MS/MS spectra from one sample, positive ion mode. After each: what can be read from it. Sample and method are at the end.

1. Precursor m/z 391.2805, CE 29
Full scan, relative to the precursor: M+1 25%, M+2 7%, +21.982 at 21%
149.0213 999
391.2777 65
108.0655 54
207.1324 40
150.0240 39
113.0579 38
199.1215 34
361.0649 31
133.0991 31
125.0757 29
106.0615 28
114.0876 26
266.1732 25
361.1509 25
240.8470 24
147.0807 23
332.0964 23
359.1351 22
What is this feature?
Best ion formula, uncertain: C24H39O4+. Class: Benzene and substituted derivatives. (p = 0.87). tR 14.4 min.
Annotated peaks: 391.2777 = precursor; 149.0213 = C8H5O3+
Candidates for C24H38O4 [M+H]+, with the chance of each: Diisooctyl phthalate, CC(C)CCCCCOC(=O)c1ccccc1C(=O)OCCCCCC(C)C 0.04; Di-n-2-propylpentylphthalate, CCCC(CCC)COC(=O)c1ccccc1C(=O)OCC(CCC)CCC 0.03; Dioctyl Phthalate, CCCCCCCCOC(=O)c1ccccc1C(=O)OCCCCCCCC 0.03; other 0.90

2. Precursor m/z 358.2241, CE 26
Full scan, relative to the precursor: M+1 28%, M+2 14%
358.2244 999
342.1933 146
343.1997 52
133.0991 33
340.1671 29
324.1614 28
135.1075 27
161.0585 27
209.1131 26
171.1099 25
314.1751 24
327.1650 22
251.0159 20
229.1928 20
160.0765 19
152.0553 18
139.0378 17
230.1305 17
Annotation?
Best ion formula, uncertain: C24H28N3+. tR 14.4 min.

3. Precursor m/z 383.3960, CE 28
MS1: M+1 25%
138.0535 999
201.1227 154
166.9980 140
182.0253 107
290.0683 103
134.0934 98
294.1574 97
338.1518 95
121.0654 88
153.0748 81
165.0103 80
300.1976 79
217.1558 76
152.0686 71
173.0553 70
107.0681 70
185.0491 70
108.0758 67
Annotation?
Low-mass fragments fit 107.0681 C4H11O3+. tR 14.4 min.

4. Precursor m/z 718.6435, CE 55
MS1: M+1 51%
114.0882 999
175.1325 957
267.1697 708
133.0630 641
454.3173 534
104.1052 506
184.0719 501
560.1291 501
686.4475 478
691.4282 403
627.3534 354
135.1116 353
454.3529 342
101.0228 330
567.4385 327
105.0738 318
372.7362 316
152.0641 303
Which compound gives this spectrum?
Low-mass fragments fit 104.1052 C5H14NO+, 101.0228 C4H5O3+. Commonly read as 104.1052 (choline), though other structures fit. tR 14.4 min.

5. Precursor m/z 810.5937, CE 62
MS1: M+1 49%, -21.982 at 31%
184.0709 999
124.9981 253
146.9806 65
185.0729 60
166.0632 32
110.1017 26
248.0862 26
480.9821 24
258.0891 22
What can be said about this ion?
C46H85NO8P+; most likely C46H84NO8P as [M+H]+. No structure assigned. Class: Glycerophospholipids. (p = 0.90). tR 14.5 min.
Annotated peaks: 184.0709 = C5H15NO4P+; 124.9981 = C2H6O4P+

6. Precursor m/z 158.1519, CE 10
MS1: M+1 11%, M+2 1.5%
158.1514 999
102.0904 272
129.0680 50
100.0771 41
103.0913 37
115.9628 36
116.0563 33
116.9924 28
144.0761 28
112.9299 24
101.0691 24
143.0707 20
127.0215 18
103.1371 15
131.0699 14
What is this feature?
C9H20NO+; most likely C9H19NO as [M+H]+. No structure assigned. A better scan would help confirm this. (p = 0.91). tR 14.5 min.
Annotated peaks: 158.1514 = precursor; 102.0904 = C5H12NO+ loss of C4H8

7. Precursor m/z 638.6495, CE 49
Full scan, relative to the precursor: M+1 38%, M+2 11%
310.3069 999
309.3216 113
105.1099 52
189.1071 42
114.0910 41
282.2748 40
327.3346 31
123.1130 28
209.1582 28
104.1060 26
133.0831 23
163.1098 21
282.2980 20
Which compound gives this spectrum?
Ranked ion formulas (unconfirmed): C40H84N3O2+ (55% of fragment height). tR 14.5 min.

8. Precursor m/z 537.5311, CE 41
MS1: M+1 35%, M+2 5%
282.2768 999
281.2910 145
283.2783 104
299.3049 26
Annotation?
Tentatively N-[2-(hexadecanoylamino)ethyl]hexadecanamide, CCCCCCCCCCCCCCCC(=O)NCCNC(=O)CCCCCCCCCCCCCCC or a related isomer (C34H68N2O2, [M+H]+). (p = 0.68). tR 14.5 min.
Annotated peaks: 282.2768 = C18H36NO+; 281.2910 = C18H37N2+
Candidates for C34H68N2O2 [M+H]+, with the chance of each: N-[2-(hexadecanoylamino)ethyl]hexadecanamide, CCCCCCCCCCCCCCCC(=O)NCCNC(=O)CCCCCCCCCCCCCCC 0.68; other 0.32

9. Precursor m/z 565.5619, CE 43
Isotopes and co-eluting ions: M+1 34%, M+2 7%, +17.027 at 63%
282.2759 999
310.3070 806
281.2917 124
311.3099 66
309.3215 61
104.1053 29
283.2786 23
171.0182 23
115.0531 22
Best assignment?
Likely N-[2-(hexadecanoylamino)ethyl]octadecanamide, CCCCCCCCCCCCCCCCCC(=O)NCCNC(=O)CCCCCCCCCCCCCCC or a close isomer (C36H72N2O2, [M+H]+). (p = 0.72). tR 14.5 min.
Annotated peaks: 310.3070 = C20H40NO+; 309.3215 = C20H41N2+; 282.2759 = C18H36NO+; 281.2917 = C18H37N2+
Candidates for C36H72N2O2 [M+H]+, with the chance of each: N-[2-(hexadecanoylamino)ethyl]octadecanamide, CCCCCCCCCCCCCCCCCC(=O)NCCNC(=O)CCCCCCCCCCCCCCC 0.72; other 0.28

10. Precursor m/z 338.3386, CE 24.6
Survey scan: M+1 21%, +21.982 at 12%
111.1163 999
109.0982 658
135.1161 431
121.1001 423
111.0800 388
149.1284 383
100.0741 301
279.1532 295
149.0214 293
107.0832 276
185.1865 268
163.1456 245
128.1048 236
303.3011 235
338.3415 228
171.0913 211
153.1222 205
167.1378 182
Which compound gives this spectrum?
Ion formula C22H44NO+; adduct and structure open. tR 14.5 min.

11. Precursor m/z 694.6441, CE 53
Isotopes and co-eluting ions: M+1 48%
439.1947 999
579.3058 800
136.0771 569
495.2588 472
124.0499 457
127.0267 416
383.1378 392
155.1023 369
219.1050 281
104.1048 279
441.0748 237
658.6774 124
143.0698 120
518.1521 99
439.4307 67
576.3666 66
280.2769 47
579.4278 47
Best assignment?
Best ion formula, uncertain: C47H84NO2+. A better scan would help confirm this. Some main peaks are unassigned, so the spectrum may be mixed. tR 14.5 min.

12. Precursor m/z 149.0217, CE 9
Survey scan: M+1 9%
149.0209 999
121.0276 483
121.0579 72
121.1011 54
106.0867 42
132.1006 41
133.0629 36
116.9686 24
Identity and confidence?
Ion formula C8H5O3+; adduct and structure open. A better scan would help confirm this. (p = 0.97). tR 14.5 min.
Annotated peaks: 149.0209 = precursor; 121.0276 = C7H5O2+ loss of CO

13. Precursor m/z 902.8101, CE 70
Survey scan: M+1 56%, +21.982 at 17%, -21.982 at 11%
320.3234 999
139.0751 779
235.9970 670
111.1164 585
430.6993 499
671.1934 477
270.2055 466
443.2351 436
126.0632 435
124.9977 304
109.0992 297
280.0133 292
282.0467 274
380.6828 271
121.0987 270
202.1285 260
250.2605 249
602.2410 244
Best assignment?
Best ion formula, uncertain: C57H108NO6+. A better scan would help confirm this. Some main peaks are unassigned, so the spectrum may be mixed. tR 14.6 min.

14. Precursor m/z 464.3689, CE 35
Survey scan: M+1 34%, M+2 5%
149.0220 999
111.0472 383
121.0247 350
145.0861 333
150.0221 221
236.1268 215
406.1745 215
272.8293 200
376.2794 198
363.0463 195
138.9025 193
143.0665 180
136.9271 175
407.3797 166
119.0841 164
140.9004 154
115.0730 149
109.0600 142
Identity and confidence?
Best ion formula, uncertain: C28H50NO4+. A better scan would help confirm this. Some main peaks are unassigned, so the spectrum may be mixed. tR 14.6 min.

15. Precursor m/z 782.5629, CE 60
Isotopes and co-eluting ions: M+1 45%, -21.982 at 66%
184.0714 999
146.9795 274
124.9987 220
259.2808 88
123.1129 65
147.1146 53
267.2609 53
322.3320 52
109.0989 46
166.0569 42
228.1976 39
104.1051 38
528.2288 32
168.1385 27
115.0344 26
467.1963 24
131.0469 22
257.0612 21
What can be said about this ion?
Likely the lipid PC 36:4 (C44H80NO8P, [M+H]+). A better scan would help confirm this. (p = 0.73). tR 14.6 min.
Annotated peaks: 184.0714 = C5H15NO4P+; 147.1146 = C11H15+; 124.9987 = C2H6O4P+; 109.0989 = C8H13+

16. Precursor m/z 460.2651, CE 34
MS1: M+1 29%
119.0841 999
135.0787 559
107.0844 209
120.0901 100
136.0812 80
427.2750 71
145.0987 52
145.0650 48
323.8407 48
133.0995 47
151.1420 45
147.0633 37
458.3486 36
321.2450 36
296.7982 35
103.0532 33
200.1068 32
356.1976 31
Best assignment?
Ion formula C26H38NO6+; adduct and structure open. A better scan would help confirm this. (p = 0.94). tR 14.6 min.
Annotated peaks: 145.0987 = C11H13+; 135.0787 = C9H11O+; 133.0995 = C10H13+; 119.0841 = C9H11+; 107.0844 = C8H11+

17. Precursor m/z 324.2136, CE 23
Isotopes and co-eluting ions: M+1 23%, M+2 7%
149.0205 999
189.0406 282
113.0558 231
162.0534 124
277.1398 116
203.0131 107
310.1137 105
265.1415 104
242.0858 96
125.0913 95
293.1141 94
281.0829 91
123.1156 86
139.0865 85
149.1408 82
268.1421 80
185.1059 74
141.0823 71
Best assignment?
Best ion formula, uncertain: C18H30NO4+. Some main peaks are unassigned, so the spectrum may be mixed. tR 14.6 min.

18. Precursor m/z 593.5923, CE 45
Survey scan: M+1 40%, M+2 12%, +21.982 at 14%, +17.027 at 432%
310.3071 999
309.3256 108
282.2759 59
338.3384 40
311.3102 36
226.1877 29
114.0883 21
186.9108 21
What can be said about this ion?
Tentatively CCCCCCCCCCCCCCCCCC(=O)NCCNC(=O)CCCCCCCCCCCCCCCCC or a related isomer (C38H76N2O2, [M+H]+). Class: Fatty Acyls. (p = 0.59). tR 14.7 min.
Annotated peaks: 310.3071 = C20H40NO+; 282.2759 = C18H36NO+
Candidates for C38H76N2O2 [M+H]+, with the chance of each: CCCCCCCCCCCCCCCCCC(=O)NCCNC(=O)CCCCCCCCCCCCCCCCC 0.59; other 0.41

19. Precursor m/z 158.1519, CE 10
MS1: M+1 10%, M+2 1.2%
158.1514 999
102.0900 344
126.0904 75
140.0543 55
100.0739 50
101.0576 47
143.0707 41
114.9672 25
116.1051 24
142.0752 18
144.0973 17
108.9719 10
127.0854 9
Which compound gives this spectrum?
C9H20NO+; most likely C9H19NO as [M+H]+. No structure assigned. A better scan would help confirm this. (p = 0.91). tR 14.7 min.
Annotated peaks: 158.1514 = precursor; 116.1051 = C6H14NO+ loss of C3H6; 102.0900 = C5H12NO+ loss of C4H8; 100.0739 = C5H10NO+ loss of C4H10

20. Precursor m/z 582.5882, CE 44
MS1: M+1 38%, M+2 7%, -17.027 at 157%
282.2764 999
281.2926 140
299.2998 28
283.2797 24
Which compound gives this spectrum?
Best ion formula, uncertain: C36H76N3O2+. (p = 0.51). tR 14.7 min.
Annotated peaks: 282.2764 = C18H36NO+; 281.2926 = C18H37N2+
Candidates for C36H72N2O2 [M+NH4]+, with the chance of each: N-[2-(hexadecanoylamino)ethyl]octadecanamide, CCCCCCCCCCCCCCCCCC(=O)NCCNC(=O)CCCCCCCCCCCCCCC 0.43; other 0.57

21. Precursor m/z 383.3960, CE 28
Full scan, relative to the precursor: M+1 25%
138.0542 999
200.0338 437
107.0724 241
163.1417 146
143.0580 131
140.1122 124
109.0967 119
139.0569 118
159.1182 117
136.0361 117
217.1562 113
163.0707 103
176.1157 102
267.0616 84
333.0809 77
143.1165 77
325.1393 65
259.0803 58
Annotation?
Low-mass fragments fit 163.1417 C7H19N2O2+, 143.1165 C7H15N2O+, 143.0580 C9H7N2+, 138.0542 C7H8NO2+. tR 14.7 min.

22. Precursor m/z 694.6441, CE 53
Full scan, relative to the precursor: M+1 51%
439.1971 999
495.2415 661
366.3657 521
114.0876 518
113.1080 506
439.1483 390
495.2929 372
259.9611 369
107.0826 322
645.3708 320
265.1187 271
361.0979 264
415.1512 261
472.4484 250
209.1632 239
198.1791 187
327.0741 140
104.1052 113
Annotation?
Best ion formula, uncertain: C47H84NO2+. Some main peaks are unassigned, so the spectrum may be mixed. tR 14.7 min.

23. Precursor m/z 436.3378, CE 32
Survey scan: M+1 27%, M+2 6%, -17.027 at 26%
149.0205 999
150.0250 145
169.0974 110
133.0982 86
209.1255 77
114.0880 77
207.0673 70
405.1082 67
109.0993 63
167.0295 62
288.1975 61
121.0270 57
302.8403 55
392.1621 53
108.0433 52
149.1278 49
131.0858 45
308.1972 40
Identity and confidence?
Best ion formula, uncertain: C26H46NO4+. A better scan would help confirm this. Some main peaks are unassigned, so the spectrum may be mixed. tR 14.8 min.

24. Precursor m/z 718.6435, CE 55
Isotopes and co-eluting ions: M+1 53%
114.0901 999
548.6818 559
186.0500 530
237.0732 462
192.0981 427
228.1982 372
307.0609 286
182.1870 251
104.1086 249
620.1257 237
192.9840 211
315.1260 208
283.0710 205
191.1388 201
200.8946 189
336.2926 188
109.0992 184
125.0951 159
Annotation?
Low-mass fragments fit 125.0951 C8H13O+, 109.0992 C8H13+. tR 14.8 min.

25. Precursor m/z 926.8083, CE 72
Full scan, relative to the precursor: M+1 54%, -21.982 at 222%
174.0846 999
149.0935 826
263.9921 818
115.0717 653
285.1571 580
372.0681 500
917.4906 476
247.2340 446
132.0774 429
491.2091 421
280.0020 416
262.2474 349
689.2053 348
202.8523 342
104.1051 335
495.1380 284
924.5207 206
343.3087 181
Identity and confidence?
Best ion formula, uncertain: C57H109NNaO6+. Another ion of the same compound would help confirm this. tR 14.8 min.

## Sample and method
Sample origin: Homo sapiens
Instrument: Agilent 6550 QTOF
Method: RPLC positive mode
Material: follicular fluid
Sample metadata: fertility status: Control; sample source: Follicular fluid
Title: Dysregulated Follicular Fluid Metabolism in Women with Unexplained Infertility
